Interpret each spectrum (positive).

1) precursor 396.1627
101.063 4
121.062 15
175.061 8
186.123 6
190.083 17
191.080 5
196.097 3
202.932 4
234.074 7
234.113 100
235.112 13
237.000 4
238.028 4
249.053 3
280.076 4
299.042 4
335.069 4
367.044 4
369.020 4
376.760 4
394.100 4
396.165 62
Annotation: Ion formula C19H26NO8+; adduct and structure open. This scan alone may not settle the call. tR 1.4 min.

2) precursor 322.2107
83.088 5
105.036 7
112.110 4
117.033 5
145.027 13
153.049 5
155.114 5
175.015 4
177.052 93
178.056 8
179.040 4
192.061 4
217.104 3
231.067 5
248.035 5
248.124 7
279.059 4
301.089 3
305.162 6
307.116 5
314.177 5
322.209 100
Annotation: Likely formula C17H27N3O3 ([M+H]+, ion C17H28N3O3+). This scan alone may not settle the call. Confidence 0.90. tR 1.3 min.
Assigned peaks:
- 112.110 = C7H14N+
- 117.033 = C8H5O+
- 145.027 = C9H5O2+
- 177.052 = C10H9O3+
- 248.124 = C14H18NO3+ loss of C3H10N2
- 322.209 = C17H28N3O3+ (precursor)
Ranked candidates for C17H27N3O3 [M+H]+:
- 17% COc1cc(C=CC(=O)NCCCCNCCCN)ccc1O
- 10% COc1cc(C=CC(=O)NCCCNCCCCN)ccc1O (in silico)
- 73% none of these

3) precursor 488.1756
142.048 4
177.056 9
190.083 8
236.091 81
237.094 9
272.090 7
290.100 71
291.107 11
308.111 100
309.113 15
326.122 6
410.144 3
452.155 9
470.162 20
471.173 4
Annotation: Likely formula C21H29NO12 ([M+H]+, ion C21H30NO12+). Confidence 0.84. tR 1.4 min.
Assigned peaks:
- 142.048 = C6H8NO3+
- 236.091 = C12H14NO4+
- 290.100 = C15H16NO5+
- 291.107 = C12H19O8+
- 308.111 = C15H18NO6+
- 326.122 = C15H20NO7+
- 470.162 = C21H28NO11+ loss of H2O

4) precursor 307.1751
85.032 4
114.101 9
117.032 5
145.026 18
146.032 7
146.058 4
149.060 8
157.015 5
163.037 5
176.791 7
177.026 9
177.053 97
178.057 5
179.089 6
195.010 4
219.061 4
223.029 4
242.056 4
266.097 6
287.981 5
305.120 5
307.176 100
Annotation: Tentatively Feruloyl agmatine, COc1cc(C=CC(=O)NCCCCNC(=N)N)ccc1O (C15H22N4O3, [M+H]+). Likely class: Cinnamic acids and derivatives. Confidence 0.52. tR 1.6 min.
Assigned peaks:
- 114.101 = C5H12N3+
- 117.032 = C8H5O+
- 146.058 = C9H8NO+
- 163.037 = C9H7O3+
- 177.053 = C10H9O3+
- 179.089 = C8H11N4O+
- 307.176 = C15H23N4O3+ (precursor)
Ranked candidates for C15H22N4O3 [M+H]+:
- 52% Feruloyl agmatine, COc1cc(C=CC(=O)NCCCCNC(=N)N)ccc1O
- 48% none of these

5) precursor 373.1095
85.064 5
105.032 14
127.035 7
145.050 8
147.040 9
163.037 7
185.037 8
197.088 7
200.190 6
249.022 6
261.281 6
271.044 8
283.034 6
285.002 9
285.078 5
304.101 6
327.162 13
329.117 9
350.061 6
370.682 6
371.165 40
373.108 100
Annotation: Best ion formula, uncertain: C14H22NaO10+. This scan alone may not settle the call. tR 1.4 min.

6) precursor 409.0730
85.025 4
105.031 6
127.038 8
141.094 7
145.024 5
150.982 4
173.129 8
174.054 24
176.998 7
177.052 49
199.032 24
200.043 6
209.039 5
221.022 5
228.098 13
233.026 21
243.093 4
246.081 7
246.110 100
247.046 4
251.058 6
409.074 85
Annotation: Best ion formula, uncertain: C16H18NaO11+. This scan alone may not settle the call. tR 1.6 min.

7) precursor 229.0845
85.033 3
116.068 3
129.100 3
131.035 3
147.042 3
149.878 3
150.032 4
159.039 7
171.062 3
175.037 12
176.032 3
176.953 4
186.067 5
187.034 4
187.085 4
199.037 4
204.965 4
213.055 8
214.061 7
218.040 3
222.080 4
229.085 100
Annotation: Best ion formula, uncertain: C14H13O3+. tR 1.4 min.

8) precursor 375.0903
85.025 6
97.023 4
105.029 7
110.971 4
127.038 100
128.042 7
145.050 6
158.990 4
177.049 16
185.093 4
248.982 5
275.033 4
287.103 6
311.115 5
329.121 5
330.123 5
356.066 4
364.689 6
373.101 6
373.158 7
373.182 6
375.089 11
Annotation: Best ion formula, uncertain: C15H19O11+. Confidence 0.53. tR 1.5 min.
Assigned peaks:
- 127.038 = C6H7O3+
- 185.093 = C13H13O+
- 375.089 = C15H19O11+ (precursor)

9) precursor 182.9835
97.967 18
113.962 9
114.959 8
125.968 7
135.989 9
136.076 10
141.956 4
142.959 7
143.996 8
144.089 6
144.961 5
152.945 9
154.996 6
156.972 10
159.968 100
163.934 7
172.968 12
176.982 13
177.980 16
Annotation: Reads as inorganic or metal-containing ion. This scan alone may not settle the call. Confidence 0.73. tR 1.2 min.

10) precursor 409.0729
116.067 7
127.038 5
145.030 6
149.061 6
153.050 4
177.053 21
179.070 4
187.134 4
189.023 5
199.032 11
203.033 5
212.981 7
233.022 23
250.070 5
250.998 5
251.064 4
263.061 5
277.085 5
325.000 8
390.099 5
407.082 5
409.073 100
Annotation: Ion formula C16H18NaO11+; adduct and structure open. This scan alone may not settle the call. tR 1.4 min.

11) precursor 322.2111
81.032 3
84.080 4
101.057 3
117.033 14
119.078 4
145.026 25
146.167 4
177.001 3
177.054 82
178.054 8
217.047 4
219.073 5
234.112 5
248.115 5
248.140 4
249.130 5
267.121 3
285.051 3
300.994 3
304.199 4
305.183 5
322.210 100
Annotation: Likely formula C17H27N3O3 ([M+H]+, ion C17H28N3O3+). Confidence 0.75. tR 1.3 min.
Assigned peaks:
- 84.080 = C5H10N+
- 117.033 = C8H5O+
- 177.054 = C10H9O3+
- 234.112 = C13H16NO3+ loss of C4H12N2
- 304.199 = C17H26N3O2+ loss of H2O
- 305.183 = C17H25N2O3+ loss of NH3
- 322.210 = C17H28N3O3+ (precursor)
Ranked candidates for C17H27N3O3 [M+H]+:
- 26% COc1cc(C=CC(=O)NCCCCNCCCN)ccc1O
- 8% COc1cc(C=CC(=O)NCCCNCCCCN)ccc1O (in silico)
- 3% COc1ccc(C=CC(=O)NCCCCNCCCN)cc1O (in silico)
- 63% none of these

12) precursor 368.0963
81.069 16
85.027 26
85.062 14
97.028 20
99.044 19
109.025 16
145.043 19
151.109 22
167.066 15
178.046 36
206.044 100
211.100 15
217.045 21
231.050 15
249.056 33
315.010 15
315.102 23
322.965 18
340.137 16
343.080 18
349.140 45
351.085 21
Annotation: Ion formula C16H18NO9+; adduct and structure open. This scan alone may not settle the call. tR 1.3 min.

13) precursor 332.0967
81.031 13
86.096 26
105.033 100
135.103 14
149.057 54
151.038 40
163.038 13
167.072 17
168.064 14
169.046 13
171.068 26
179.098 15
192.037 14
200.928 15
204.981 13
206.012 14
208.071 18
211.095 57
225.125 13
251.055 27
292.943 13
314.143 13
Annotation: Ion formula C13H18NO9+; adduct and structure open. This scan alone may not settle the call. Confidence 0.97. tR 1.2 min.
Assigned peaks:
- 105.033 = C7H5O+
- 149.057 = C9H9O2+
- 151.038 = C8H7O3+
- 163.038 = C9H7O3+
- 168.064 = C8H10NO3+
- 211.095 = C11H15O4+
- 251.055 = C12H11O6+ loss of CH7NO3

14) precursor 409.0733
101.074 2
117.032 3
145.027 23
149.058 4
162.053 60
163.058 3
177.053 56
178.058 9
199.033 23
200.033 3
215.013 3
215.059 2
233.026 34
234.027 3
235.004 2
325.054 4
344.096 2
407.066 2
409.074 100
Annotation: Ion formula C16H18NaO11+; adduct and structure open. Likely class: Organooxygen compounds. Confidence 0.98. tR 1.7 min.
Assigned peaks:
- 117.032 = C8H5O+
- 145.027 = C9H5O2+
- 149.058 = C9H9O2+
- 177.053 = C10H9O3+
- 199.033 = C10H8NaO3+
- 215.013 = C6H8NaO7+
- 325.054 = C14H13O9+ loss of C2H5NaO2
- 409.074 = C16H18NaO11+ (precursor)

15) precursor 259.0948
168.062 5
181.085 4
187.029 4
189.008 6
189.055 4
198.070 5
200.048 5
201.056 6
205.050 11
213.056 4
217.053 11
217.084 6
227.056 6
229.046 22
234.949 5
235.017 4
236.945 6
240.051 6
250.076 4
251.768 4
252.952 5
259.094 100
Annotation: Ion formula C15H15O4+; adduct and structure open. This scan alone may not settle the call. tR 1.2 min.

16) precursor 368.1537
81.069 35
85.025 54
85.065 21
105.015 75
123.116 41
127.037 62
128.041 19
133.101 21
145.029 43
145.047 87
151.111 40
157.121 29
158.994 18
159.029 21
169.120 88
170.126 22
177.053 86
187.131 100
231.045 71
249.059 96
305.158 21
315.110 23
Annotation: Ion formula C14H26NO10+; adduct and structure open. This scan alone may not settle the call. Confidence 0.98. tR 1.4 min.
Assigned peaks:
- 81.069 = C6H9+
- 85.065 = C5H9O+
- 123.116 = C9H15+
- 127.037 = C6H7O3+
- 133.101 = C10H13+
- 145.047 = C6H9O4+
- 151.111 = C10H15O+
- 157.121 = C9H17O2+
- 159.029 = C6H7O5+
- 169.120 = C10H17O2+
- 177.053 = C10H9O3+
- 187.131 = C10H19O3+
- 249.059 = C9H13O8+

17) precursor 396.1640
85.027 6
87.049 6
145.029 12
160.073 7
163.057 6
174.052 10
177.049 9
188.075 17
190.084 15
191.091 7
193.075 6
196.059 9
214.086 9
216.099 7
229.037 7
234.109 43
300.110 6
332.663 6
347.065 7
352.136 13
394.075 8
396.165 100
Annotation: Likely formula C19H25NO8 ([M+H]+, ion C19H26NO8+). This scan alone may not settle the call. Confidence 0.84. tR 1.5 min.
Assigned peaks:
- 85.027 = C4H5O2+
- 160.073 = C10H10NO+
- 163.057 = C6H11O5+
- 174.052 = C10H8NO2+
- 190.084 = C11H12NO2+
- 191.091 = C8H15O5+
- 196.059 = C9H10NO4+
- 214.086 = C13H12NO2+
- 216.099 = C13H14NO2+
- 234.109 = C13H16NO3+
- 352.136 = C17H22NO7+ loss of C2H4O
- 396.165 = C19H26NO8+ (precursor)
Ranked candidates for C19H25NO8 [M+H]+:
- 10% CC(O)Cc1cc(=O)c2cc(OC3OC(CO)C(O)C(O)C3O)ccc2n1C (in silico)
- 90% none of these

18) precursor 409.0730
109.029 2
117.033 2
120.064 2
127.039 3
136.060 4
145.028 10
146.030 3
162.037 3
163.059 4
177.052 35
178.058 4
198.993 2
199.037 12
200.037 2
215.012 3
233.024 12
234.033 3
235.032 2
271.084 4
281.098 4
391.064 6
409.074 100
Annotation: Best ion formula, uncertain: C16H18NaO11+. Confidence 0.59. tR 1.5 min.
Assigned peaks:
- 117.033 = C8H5O+
- 127.039 = C6H7O3+
- 145.028 = C9H5O2+
- 163.059 = C6H11O5+
- 177.052 = C10H9O3+
- 199.037 = C12H7O3+
- 233.024 = C6H10NaO8+
- 409.074 = C16H18NaO11+ (precursor)
Ranked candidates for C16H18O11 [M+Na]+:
- 15% O-Feruloylgalactaric acid, COc1cc(C=CC(=O)OC(C(=O)O)C(O)C(O)C(O)C(=O)O)ccc1O
- 85% none of these

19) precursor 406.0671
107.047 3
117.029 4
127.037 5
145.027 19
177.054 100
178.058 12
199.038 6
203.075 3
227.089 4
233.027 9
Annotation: Tentative formulas, best first: C15H15F3N3O5S+ (score 0.14, explains 91%). tR 1.5 min.

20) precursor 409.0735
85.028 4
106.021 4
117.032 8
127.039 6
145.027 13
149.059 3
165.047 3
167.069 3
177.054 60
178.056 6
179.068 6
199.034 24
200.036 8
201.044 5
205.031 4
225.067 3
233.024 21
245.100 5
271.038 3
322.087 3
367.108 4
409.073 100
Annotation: Best ion formula, uncertain: C16H18NaO11+. Confidence 0.61. tR 1.5 min.
Assigned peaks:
- 85.028 = C4H5O2+
- 117.032 = C8H5O+
- 127.039 = C6H7O3+
- 145.027 = C9H5O2+
- 149.059 = C9H9O2+
- 167.069 = C9H11O3+
- 177.054 = C10H9O3+
- 179.068 = C10H11O3+
- 199.034 = C10H8NaO3+
- 233.024 = C6H10NaO8+
- 271.038 = C9H12NaO8+
- 409.073 = C16H18NaO11+ (precursor)
Ranked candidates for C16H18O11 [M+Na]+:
- 14% O-Feruloylgalactaric acid, COc1cc(C=CC(=O)OC(C(=O)O)C(O)C(O)C(O)C(=O)O)ccc1O
- 86% none of these

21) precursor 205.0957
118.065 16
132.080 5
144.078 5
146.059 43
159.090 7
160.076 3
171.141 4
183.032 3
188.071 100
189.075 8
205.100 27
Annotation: Ion formula C11H13N2O2+; adduct and structure open. This scan alone may not settle the call. tR 1.3 min.

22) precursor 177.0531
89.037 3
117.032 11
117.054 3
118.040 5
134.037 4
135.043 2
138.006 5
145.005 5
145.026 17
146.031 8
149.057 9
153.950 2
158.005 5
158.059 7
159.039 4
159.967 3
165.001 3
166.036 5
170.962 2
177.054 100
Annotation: Ion formula C10H9O3+; adduct and structure open. This scan alone may not settle the call. tR 1.4 min.

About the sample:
Organism: Citrus sinensis
Acquired on: maXis 4G
Preparation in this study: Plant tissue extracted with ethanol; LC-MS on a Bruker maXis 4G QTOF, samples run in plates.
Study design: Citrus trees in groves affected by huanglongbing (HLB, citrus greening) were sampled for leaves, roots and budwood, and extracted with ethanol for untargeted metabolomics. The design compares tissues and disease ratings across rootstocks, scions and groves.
Material: Roots
Strain: Parson Brown
Health: Sick
Genotype: rootstock: Sour Orange
Hlb disease rating: 3
Study: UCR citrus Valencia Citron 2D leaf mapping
